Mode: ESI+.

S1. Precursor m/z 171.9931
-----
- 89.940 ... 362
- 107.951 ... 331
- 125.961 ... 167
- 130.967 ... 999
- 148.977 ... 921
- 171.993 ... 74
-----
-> Likely inorganic or metal-containing ion. RT = 4.3 min

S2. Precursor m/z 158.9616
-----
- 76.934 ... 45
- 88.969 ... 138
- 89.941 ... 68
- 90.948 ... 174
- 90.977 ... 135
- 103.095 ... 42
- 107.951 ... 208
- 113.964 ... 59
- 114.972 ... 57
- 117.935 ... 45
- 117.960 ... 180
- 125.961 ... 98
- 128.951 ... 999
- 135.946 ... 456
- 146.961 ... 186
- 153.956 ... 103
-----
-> Likely inorganic or metal-containing ion. RT = 4.7 min

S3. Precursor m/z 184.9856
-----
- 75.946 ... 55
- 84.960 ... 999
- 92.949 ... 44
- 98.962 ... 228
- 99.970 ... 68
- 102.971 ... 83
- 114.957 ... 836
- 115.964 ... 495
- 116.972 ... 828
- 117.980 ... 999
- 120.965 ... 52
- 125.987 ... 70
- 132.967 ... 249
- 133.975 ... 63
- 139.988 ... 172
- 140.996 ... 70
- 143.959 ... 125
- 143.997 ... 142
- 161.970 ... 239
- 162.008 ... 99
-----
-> Likely inorganic or metal-containing ion. RT = 4.9 min

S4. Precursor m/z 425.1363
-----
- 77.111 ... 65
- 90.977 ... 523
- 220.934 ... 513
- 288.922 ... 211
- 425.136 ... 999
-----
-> Tentative composition C22H26KO6+. This ion alone may not settle the call. Much of the strong signal is not assigned to this ion. RT = 5.0 min

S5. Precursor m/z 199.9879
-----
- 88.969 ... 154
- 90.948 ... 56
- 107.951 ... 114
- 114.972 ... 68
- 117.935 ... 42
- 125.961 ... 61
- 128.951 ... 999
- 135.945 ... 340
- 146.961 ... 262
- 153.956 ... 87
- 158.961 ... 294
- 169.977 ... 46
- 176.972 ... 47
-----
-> Likely inorganic or metal-containing ion. RT = 5.0 min

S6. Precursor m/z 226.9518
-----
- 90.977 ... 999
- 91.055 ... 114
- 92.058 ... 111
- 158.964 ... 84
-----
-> Likely inorganic or metal-containing ion. RT = 5.0 min

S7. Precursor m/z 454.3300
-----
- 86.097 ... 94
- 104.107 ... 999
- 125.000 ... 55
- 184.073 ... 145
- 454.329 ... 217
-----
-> Likely the lipid LPC O-14:0 (C22H48NO6P, [M+H]+). RT = 5.3 min.
Fragment ions: 86.097 C5H12N+; 104.107 C5H14NO+; 125.000 C2H6O4P+; 184.073 C5H15NO4P+; 454.329 precursor

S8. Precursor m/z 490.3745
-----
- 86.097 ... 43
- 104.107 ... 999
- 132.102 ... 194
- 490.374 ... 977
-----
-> [M+H]+ of C26H51NO7; probably LDGCC 16:0, CCCCCCCCCCCCCCCC(=O)OCC(O)COC(OCC[N+](C)(C)C)C(=O)[O-] or a near isomer. RT = 5.4 min.
Ranked candidates for C26H51NO7 [M+H]+: LDGCC 16:0, CCCCCCCCCCCCCCCC(=O)OCC(O)COC(OCC[N+](C)(C)C)C(=O)[O-] (0.84); not listed (0.16)
Fragment ions: 86.097 C5H12N+; 104.107 C5H14NO+; 132.102 C6H14NO2+; 490.374 precursor

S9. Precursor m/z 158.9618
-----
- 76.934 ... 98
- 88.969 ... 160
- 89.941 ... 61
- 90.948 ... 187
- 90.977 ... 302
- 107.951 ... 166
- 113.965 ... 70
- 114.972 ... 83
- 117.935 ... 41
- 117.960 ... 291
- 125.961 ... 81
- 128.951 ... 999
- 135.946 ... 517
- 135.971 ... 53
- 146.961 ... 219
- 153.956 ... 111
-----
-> Likely inorganic or metal-containing ion. RT = 5.5 min

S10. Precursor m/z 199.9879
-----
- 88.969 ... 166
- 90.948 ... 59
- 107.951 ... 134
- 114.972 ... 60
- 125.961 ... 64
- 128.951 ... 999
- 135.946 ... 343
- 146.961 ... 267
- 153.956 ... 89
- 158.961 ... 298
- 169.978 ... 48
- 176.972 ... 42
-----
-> Likely inorganic or metal-containing ion. RT = 5.5 min

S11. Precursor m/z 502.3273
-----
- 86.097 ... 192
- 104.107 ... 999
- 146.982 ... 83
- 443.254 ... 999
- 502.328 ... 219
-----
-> Ion C24H50NNaO6P+, likely [M+Na]+ of C24H50NO6P; structure open. Class: Glycerophospholipids. RT = 5.5 min.
Fragment ions: 86.097 C5H12N+; 104.107 C5H14NO+; 146.982 C2H5NaO4P+; 443.254 C21H41NaO6P+ (loss of C3H9N); 502.328 precursor

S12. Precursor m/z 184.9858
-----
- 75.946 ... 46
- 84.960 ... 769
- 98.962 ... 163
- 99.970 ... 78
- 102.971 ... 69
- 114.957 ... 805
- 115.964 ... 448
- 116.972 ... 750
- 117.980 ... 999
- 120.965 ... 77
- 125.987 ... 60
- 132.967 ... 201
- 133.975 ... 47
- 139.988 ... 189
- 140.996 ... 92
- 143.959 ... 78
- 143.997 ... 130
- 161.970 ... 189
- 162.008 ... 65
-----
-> Likely inorganic or metal-containing ion. RT = 5.8 min

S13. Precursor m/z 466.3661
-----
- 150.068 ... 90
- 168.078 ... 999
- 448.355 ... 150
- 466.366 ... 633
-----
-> Tentative composition C24H53NO5P+. RT = 5.9 min.
Fragment ions: 168.078 C5H15NO3P+; 448.355 C24H51NO4P+ (loss of H2O); 466.366 precursor

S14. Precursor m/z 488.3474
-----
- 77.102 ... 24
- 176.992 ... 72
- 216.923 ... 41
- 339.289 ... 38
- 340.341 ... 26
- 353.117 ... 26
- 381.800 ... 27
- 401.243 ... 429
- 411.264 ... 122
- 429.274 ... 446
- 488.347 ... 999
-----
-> Tentative composition C24H52NNaO5P+. RT = 5.9 min.
Ranked candidates for C24H52NO5P [M+Na]+: CCCCCCCCCCCCCCCCOCC(O)COP(=O)([O-])CC[N+](C)(C)C (in silico) (0.06); CCCCCCCCCCCCCCCCOCCCOP(=O)([O-])OCC[N+](C)(C)C (0.04); not listed (0.90)
Fragment ions: 176.992 C3H7NaO5P+; 401.243 C19H39NaO5P+ (loss of C5H13N); 429.274 C21H43NaO5P+ (loss of C3H9N); 488.347 precursor

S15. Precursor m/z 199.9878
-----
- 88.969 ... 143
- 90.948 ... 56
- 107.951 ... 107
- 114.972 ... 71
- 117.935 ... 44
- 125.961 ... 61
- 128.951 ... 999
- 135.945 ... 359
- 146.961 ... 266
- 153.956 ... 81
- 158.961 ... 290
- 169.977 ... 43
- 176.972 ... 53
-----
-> Likely inorganic or metal-containing ion. RT = 5.9 min

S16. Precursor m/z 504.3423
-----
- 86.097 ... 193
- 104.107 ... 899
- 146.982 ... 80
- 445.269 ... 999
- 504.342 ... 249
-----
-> Tentatively the lipid LPC O-16:0 (C24H52NO6P, [M+Na]+). RT = 5.9 min.
Fragment ions: 86.097 C5H12N+; 104.107 C5H14NO+; 146.982 C2H5NaO4P+; 445.269 C21H43NaO6P+ (loss of C3H9N); 504.342 precursor

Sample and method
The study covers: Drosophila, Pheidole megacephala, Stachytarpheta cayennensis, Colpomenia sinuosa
MS platform: Q Exactive
Preparation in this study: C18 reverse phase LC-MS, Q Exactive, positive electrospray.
Material: insect
Method: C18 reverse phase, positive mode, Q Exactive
Extract: methanol-water (4:1)
Latitude and longitude as deposited: 21.64 N, 158.07 W
Dataset: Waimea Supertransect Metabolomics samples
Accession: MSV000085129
